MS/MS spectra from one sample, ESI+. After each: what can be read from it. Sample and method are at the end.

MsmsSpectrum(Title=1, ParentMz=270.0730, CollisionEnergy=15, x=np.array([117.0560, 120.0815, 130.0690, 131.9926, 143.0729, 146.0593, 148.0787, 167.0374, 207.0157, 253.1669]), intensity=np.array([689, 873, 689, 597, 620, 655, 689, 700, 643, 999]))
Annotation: The ion is C13H13NNaO4+. This ion alone may not settle the call. Much of the strong signal is not assigned to this ion. Eluted at 147 s.

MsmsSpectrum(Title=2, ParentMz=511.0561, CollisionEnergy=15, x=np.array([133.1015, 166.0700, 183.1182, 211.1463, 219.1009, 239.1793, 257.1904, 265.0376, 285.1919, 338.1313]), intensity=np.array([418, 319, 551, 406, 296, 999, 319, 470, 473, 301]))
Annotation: Low-mass fragments fit 133.1015 C10H13+. Eluted at 175 s.

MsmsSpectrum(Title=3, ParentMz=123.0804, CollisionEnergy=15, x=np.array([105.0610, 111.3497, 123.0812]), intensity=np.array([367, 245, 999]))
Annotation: The ion is C8H11O+. May be an in-source fragment. Eluted at 189 s.

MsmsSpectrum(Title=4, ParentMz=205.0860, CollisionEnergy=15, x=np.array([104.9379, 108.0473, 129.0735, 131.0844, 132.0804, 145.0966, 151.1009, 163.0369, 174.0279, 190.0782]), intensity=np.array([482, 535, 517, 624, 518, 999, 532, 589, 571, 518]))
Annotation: Best ion formula, uncertain: C12H13O3+. This scan alone may not settle the call. Much of the strong signal is not assigned to this ion. Eluted at 226 s.

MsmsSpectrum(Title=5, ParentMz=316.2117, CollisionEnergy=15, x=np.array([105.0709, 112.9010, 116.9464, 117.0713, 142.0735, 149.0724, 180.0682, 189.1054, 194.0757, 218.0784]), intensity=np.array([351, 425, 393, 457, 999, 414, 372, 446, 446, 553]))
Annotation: Low-mass fragments fit 105.0709 C8H9+. The spectrum may be mixed. Eluted at 235 s.

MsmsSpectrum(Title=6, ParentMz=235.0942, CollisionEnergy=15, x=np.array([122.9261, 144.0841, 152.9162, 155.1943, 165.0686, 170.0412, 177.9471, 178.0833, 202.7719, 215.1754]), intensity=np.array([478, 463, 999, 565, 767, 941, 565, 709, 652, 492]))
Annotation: Best ion formula, uncertain: C13H15O4+. The call may need more than this one scan. Much of the strong signal is not assigned to this ion. The spectrum may be mixed. Eluted at 253 s.

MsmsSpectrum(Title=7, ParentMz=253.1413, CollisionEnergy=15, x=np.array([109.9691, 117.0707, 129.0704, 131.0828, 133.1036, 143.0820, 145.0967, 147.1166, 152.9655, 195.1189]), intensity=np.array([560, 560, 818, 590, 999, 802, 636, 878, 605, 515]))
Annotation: Best ion formula, uncertain: C14H21O4+. May be an in-source fragment. Much of the strong signal is not assigned to this ion. The spectrum may be mixed. Eluted at 335 s.

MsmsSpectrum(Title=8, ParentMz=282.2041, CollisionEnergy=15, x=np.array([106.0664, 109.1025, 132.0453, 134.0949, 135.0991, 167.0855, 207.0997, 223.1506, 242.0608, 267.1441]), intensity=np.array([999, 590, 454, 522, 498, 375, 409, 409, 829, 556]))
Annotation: No annotation. Eluted at 445 s.

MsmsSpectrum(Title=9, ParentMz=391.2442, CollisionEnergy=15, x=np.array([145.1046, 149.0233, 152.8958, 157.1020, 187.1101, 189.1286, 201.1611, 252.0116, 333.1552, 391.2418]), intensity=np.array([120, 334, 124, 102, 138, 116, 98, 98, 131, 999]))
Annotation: Low-mass fragments fit 157.1020 C12H13+. The spectrum may be mixed. Eluted at 452 s.

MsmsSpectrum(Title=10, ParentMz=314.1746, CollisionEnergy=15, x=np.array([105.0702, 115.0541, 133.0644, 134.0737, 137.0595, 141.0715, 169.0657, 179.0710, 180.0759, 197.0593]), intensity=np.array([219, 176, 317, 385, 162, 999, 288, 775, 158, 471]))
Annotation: Best ion formula, uncertain: C19H24NO3+. Eluted at 460 s.
Peak formulas, by exact mass: 105.0702 C8H9+ | 115.0541 C9H7+ | 133.0644 C9H9O+ | 137.0595 C8H9O2+ | 169.0657 C12H9O+ | 179.0710 C10H11O3+ | 197.0593 C13H9O2+

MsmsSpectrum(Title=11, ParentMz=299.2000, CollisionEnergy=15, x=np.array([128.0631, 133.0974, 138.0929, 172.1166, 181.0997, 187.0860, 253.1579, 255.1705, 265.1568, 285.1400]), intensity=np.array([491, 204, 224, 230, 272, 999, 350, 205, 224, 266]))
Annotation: Neutral losses: C2H6O to 253.1579. Eluted at 466 s.

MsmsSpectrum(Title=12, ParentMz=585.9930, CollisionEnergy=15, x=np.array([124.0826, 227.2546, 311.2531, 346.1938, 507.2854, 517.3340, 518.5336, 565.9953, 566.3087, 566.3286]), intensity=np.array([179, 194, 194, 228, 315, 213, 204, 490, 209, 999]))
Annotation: Reads as multiply charged ion. This ion alone may not settle the call. The spectrum may be mixed. Eluted at 531 s.

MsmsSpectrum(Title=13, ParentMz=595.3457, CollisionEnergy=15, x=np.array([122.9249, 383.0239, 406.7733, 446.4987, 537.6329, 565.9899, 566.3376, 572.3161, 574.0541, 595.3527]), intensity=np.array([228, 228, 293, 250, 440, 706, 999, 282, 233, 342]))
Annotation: Unassigned. The spectrum may be mixed. Eluted at 758 s.

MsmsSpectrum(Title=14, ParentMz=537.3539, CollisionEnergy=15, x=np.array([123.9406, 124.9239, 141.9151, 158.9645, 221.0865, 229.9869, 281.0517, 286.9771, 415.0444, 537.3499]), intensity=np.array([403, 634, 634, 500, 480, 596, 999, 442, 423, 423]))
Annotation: Best ion formula, uncertain: C29H54KO6+. This ion alone may not settle the call. Much of the strong signal is not assigned to this ion. Eluted at 765 s.

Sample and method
Mass spectrometer: Waters SYNAPT G2-S
